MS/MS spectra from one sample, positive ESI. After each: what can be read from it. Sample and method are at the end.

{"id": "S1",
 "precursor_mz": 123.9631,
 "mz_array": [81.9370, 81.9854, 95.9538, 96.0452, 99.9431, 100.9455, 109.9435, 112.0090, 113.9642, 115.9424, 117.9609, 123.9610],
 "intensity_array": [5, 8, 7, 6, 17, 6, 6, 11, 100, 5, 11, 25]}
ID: Reads as inorganic or metal-containing ion. Eluted at 34 s.

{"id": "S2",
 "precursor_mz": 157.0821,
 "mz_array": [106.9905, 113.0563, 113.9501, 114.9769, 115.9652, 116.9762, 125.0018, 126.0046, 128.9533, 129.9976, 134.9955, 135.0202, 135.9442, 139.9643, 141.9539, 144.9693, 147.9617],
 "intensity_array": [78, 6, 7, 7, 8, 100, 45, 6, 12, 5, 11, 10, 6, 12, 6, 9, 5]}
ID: Ion formula probably C6H14NaO3+. Some main peaks are unassigned, so the spectrum may be mixed. Eluted at 46 s.

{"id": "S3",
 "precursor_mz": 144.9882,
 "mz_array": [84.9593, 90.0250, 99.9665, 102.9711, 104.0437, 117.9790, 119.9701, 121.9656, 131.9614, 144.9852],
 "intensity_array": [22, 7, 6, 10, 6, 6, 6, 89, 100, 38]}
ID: Reads as inorganic or metal-containing ion. Eluted at 68 s.

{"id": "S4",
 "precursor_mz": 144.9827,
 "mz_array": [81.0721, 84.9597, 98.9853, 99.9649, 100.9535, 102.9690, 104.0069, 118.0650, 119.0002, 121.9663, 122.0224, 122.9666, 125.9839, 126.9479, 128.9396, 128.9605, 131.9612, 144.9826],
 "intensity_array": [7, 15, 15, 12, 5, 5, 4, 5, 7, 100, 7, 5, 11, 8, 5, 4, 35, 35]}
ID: Ion formula probably C5H2N2NaS+. This scan alone may not settle the call. Some main peaks are unassigned, so the spectrum may be mixed. Eluted at 72 s.

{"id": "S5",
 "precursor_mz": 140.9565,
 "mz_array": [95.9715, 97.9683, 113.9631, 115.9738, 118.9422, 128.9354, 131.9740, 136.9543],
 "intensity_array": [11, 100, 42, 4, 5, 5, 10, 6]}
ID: Reads as inorganic or metal-containing ion. Eluted at 77 s.

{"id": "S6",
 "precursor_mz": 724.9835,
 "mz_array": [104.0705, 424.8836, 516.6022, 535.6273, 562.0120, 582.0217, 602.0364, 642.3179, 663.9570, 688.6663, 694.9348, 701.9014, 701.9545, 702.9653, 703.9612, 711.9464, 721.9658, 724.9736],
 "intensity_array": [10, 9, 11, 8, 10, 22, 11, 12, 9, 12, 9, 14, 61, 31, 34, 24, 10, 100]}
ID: No confident formula. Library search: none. Eluted at 79 s.

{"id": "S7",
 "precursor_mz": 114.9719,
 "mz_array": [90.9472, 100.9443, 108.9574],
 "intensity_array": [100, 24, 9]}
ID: Reads as inorganic or metal-containing ion. Eluted at 90 s.

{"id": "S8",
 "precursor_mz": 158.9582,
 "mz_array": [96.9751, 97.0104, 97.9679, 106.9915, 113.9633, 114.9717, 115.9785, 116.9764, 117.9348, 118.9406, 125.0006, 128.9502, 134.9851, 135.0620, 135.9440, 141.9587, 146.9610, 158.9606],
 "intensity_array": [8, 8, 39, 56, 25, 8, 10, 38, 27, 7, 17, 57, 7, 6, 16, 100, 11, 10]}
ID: Reads as inorganic or metal-containing ion. Eluted at 91 s.

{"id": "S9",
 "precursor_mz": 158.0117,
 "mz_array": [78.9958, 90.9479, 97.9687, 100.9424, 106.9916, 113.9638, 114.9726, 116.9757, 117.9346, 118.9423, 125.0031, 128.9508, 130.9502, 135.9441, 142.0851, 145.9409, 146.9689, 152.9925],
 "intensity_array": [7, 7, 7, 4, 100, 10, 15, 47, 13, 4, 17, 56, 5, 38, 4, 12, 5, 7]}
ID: Reads as inorganic or metal-containing ion. Eluted at 92 s.

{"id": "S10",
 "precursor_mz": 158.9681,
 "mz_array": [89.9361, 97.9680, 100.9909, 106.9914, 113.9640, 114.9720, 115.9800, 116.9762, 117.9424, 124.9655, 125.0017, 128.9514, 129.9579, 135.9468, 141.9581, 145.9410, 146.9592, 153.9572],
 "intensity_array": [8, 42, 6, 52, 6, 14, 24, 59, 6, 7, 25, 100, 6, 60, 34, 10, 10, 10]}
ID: Reads as inorganic or metal-containing ion. Eluted at 93 s.

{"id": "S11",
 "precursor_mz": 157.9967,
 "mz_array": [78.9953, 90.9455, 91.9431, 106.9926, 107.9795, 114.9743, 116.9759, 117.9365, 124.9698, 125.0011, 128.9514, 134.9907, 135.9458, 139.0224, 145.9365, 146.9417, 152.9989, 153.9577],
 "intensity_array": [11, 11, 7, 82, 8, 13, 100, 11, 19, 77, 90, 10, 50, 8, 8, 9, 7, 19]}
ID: Reads as inorganic or metal-containing ion. Eluted at 111 s.

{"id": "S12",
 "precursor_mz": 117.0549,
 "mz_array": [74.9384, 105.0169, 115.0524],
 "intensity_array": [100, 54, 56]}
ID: Likely formula C5H8O3 ([M+H]+, ion C5H9O3+). Some main peaks are unassigned, so the spectrum may be mixed. Eluted at 119 s.

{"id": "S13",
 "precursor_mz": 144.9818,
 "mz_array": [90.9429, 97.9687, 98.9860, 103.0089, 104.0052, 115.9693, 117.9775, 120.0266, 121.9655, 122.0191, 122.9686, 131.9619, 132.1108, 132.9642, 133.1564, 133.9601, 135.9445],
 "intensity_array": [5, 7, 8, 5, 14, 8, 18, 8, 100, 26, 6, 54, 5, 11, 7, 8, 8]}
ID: Reads as inorganic or metal-containing ion. This scan alone may not settle the call. Eluted at 129 s.

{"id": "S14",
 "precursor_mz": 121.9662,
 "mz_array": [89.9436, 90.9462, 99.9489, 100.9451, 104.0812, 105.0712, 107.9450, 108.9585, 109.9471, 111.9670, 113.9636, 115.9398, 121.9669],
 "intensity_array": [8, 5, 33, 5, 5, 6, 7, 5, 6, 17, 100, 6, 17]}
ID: Reads as inorganic or metal-containing ion. Eluted at 131 s.

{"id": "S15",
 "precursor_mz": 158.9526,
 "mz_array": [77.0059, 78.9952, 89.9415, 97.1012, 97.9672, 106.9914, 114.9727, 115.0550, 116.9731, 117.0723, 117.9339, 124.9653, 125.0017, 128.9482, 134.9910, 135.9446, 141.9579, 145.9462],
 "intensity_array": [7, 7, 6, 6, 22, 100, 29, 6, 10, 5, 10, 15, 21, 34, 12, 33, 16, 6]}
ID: Losses from the precursor: H2S to 124.9653. No confident formula. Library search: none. Eluted at 144 s.

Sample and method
MS platform: maXis
Study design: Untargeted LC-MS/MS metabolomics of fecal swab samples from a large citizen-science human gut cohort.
Sample metadata: run type: blank
Study: AmericanGut3K dataset
MassIVE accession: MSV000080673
